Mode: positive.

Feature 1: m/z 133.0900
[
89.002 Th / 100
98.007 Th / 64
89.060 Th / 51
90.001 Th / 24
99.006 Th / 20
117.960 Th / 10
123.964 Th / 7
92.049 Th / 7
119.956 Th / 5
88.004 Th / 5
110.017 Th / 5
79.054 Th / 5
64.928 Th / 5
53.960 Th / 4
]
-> No formula scored well. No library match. It comes off at 9.5 min.

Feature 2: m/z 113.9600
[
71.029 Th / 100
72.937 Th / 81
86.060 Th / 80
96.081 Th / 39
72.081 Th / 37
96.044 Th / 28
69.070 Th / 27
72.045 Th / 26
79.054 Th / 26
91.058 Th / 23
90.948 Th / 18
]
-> Likely inorganic or metal-containing ion. This scan alone may not settle the call. It comes off at 9.5 min.

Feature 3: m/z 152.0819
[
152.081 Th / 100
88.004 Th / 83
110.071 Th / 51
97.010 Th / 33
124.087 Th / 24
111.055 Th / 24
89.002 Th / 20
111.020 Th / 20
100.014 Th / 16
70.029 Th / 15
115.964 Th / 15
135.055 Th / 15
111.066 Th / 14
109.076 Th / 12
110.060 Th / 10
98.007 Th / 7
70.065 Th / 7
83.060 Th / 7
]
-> Best ion formula, uncertain: C7H10N3O+. It comes off at 9.6 min.

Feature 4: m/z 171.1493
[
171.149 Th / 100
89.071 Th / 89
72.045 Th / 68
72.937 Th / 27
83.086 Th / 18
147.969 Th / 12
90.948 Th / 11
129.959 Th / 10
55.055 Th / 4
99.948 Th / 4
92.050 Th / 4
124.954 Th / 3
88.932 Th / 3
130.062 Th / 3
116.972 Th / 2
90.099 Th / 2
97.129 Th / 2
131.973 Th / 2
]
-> [M+H]+ of C9H18N2O; best candidate, uncertain: 3-Cyclohexyl-1,1-dimethylurea, CN(C)C(=O)NC1CCCCC1. It comes off at 9.6 min.
Candidates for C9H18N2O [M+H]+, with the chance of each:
3-Cyclohexyl-1,1-dimethylurea, CN(C)C(=O)NC1CCCCC1, p=58%
something else, p=42%
Assigned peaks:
55.055 C4H7+ (loss of C5H12N2O)
72.045 C3H6NO+ (loss of C6H13N)
83.086 C6H11+ (loss of C3H8N2O)
89.071 C3H9N2O+ (loss of C6H10)
92.050 C6H6N+ (loss of C3H13NO)
171.149 C9H19N2O+ precursor

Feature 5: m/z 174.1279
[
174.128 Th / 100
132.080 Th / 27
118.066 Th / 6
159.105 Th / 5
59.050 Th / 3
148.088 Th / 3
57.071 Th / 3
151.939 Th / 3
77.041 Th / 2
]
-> [M+H]+ of C12H15N; best candidate, uncertain: 2,2,4-Trimethyl-1,2-dihydroquinoline, CC1=CC(C)(C)Nc2ccccc21. It comes off at 9.6 min.
Candidates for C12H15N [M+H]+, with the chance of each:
2,2,4-Trimethyl-1,2-dihydroquinoline, CC1=CC(C)(C)Nc2ccccc21, p=64%
something else, p=36%
Assigned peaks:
57.071 C4H9+ (loss of C8H7N)
118.066 C8H8N+ (loss of C4H8)
132.080 C9H10N+ (loss of C3H6)
159.105 C11H13N+•
174.128 C12H16N+ precursor

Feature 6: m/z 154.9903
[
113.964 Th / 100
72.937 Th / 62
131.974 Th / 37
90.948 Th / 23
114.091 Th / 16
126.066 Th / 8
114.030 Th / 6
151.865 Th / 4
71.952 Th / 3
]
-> Likely inorganic or metal-containing ion. It comes off at 9.6 min.

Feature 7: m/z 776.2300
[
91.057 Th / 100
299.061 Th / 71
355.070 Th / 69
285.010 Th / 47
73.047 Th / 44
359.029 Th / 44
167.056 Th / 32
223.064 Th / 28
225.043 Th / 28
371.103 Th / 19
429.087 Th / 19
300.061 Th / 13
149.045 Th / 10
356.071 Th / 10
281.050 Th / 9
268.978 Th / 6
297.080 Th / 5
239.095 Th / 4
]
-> Likely siloxane background ion. It comes off at 9.6 min.

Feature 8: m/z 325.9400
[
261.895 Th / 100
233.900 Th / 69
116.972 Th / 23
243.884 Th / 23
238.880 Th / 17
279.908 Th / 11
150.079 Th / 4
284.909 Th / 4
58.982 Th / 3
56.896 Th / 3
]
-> Likely inorganic or metal-containing ion. It comes off at 9.6 min.

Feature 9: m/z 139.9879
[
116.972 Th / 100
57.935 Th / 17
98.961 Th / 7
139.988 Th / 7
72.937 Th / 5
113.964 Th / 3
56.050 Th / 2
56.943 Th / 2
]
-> Likely inorganic or metal-containing ion. It comes off at 9.6 min.

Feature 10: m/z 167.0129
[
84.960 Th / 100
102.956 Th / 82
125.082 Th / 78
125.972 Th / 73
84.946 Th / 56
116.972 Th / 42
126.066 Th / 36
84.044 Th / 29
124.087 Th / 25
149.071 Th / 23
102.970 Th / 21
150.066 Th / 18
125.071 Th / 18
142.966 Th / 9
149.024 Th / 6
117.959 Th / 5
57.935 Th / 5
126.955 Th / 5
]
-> Likely inorganic or metal-containing ion. It comes off at 9.7 min.

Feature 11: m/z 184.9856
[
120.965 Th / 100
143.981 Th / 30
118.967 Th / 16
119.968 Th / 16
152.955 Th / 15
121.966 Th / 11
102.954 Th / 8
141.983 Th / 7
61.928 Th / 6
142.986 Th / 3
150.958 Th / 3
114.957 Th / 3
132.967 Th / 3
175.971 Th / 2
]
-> Likely inorganic or metal-containing ion. It comes off at 9.7 min.

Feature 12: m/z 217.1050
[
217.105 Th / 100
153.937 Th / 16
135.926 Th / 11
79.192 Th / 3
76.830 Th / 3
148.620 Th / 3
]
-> Likely inorganic or metal-containing ion. This scan alone may not settle the call. It comes off at 9.7 min.

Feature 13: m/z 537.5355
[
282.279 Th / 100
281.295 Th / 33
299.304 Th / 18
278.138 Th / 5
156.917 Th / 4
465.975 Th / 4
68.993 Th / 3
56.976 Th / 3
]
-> Likely N-[2-(hexadecanoylamino)ethyl]hexadecanamide, CCCCCCCCCCCCCCCC(=O)NCCNC(=O)CCCCCCCCCCCCCCC or a close isomer (C34H68N2O2, [M+H]+). It comes off at 9.7 min.
Candidates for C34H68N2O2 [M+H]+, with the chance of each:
N-[2-(hexadecanoylamino)ethyl]hexadecanamide, CCCCCCCCCCCCCCCC(=O)NCCNC(=O)CCCCCCCCCCCCCCC, p=72%
2-hexyl-N-[2-(2-hexyldecanoylamino)ethyl]decanamide, CCCCCCCCC(CCCCCC)C(=O)NCCNC(=O)C(CCCCCC)CCCCCCCC, p=4%
something else, p=24%
Assigned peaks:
281.295 C18H37N2+
282.279 C18H36NO+

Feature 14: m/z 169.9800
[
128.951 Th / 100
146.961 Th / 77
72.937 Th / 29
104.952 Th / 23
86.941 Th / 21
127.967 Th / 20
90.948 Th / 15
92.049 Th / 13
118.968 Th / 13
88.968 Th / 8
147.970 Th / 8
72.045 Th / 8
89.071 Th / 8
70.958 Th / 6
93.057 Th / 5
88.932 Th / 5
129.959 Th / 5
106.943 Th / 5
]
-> Likely inorganic or metal-containing ion. It comes off at 9.8 min.

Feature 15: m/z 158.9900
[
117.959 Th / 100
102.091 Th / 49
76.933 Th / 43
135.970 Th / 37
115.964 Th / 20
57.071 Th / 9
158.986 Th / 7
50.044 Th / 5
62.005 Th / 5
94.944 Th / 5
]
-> Likely inorganic or metal-containing ion. It comes off at 9.8 min.

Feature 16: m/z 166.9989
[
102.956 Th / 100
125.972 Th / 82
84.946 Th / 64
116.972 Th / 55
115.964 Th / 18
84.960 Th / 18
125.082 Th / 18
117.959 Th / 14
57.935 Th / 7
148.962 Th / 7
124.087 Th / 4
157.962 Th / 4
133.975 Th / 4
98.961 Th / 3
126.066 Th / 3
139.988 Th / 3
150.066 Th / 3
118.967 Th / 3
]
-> Likely inorganic or metal-containing ion. It comes off at 9.8 min.

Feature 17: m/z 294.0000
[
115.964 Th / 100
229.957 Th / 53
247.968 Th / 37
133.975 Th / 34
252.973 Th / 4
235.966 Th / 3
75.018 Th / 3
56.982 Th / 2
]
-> Likely inorganic or metal-containing ion. It comes off at 9.8 min.

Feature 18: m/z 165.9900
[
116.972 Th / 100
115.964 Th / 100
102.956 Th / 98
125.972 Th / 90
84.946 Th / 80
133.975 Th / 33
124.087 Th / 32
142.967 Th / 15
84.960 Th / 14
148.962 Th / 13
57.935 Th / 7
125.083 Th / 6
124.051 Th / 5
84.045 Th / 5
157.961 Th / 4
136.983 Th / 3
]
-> Likely inorganic or metal-containing ion. It comes off at 9.8 min.

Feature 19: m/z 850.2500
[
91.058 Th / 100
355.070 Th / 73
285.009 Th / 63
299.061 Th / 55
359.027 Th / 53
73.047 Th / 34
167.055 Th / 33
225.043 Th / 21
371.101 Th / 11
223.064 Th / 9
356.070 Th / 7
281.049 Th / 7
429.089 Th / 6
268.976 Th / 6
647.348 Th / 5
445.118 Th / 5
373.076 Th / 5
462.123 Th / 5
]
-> Likely siloxane background ion. It comes off at 9.9 min.

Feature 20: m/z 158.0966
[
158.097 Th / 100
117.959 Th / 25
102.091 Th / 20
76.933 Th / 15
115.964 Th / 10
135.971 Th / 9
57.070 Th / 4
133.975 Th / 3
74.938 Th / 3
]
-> Likely inorganic or metal-containing ion. It comes off at 9.9 min.

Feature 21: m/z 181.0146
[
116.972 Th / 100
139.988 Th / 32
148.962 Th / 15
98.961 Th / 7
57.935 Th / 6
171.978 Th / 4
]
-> Likely inorganic or metal-containing ion. It comes off at 9.9 min.

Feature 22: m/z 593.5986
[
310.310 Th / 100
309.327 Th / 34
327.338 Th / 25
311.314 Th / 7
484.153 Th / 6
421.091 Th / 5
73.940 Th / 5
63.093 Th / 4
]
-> Likely CCCCCCCCCCCCCCCCCC(=O)NCCNC(=O)CCCCCCCCCCCCCCCCC or a close isomer (C38H76N2O2, [M+H]+). It comes off at 10.0 min.
Candidates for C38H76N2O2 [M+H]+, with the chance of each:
CCCCCCCCCCCCCCCCCC(=O)NCCNC(=O)CCCCCCCCCCCCCCCCC, p=75%
something else, p=25%
Assigned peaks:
309.327 C20H41N2+
310.310 C20H40NO+
327.338 C20H43N2O+

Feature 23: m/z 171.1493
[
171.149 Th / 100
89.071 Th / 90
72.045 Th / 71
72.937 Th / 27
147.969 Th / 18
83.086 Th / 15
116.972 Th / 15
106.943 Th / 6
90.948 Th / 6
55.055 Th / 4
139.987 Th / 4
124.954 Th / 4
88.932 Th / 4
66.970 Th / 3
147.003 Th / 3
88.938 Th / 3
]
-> [M+H]+ of C9H18N2O; best candidate, uncertain: 3-Cyclohexyl-1,1-dimethylurea, CN(C)C(=O)NC1CCCCC1. It comes off at 10.1 min.
Candidates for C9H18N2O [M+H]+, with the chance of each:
3-Cyclohexyl-1,1-dimethylurea, CN(C)C(=O)NC1CCCCC1, p=58%
something else, p=42%
Assigned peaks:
55.055 C4H7+ (loss of C5H12N2O)
72.045 C3H6NO+ (loss of C6H13N)
83.086 C6H11+ (loss of C3H8N2O)
89.071 C3H9N2O+ (loss of C6H10)
171.149 C9H19N2O+ precursor

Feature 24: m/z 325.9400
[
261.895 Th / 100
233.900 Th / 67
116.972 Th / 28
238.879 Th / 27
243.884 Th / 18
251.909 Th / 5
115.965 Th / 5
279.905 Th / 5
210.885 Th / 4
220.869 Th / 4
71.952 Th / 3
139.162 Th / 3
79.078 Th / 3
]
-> Likely inorganic or metal-containing ion. It comes off at 10.1 min.

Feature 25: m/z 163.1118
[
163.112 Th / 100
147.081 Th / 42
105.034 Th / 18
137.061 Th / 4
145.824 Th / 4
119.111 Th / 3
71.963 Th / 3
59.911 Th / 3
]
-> Ion C11H15O+, likely [M+H]+ of C11H14O; structure open. It comes off at 10.1 min.
Candidates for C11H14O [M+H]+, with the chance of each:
1-methoxy-2-methyl-3-(prop-1-en-2-yl)benzene, C=C(C)c1cccc(OC)c1C, p=12%
8,9-Dehydrothymol methyl ether, C=C(C)c1ccc(C)cc1OC, p=4%
2-propan-2-yl-5,6-dihydro-1-benzofuran, CC(C)c1cc2c(o1)=CCCC=2, p=4%
something else, p=80%
Assigned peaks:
105.034 C7H5O+ (loss of C4H10)
147.081 C10H11O+ (loss of CH4)
163.112 C11H15O+ precursor

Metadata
Source given for the study: C57BL/6N
Instrument: Q Exactive
Preparation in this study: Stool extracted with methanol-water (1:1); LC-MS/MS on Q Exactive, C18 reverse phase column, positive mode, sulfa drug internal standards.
Latitude and longitude as deposited: 42.06 N, 87.67 W
Extract: methanol-water (1:1)
Time: pre sleep deprivation
Method: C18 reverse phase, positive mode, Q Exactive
Project: ONR Primary - Stool
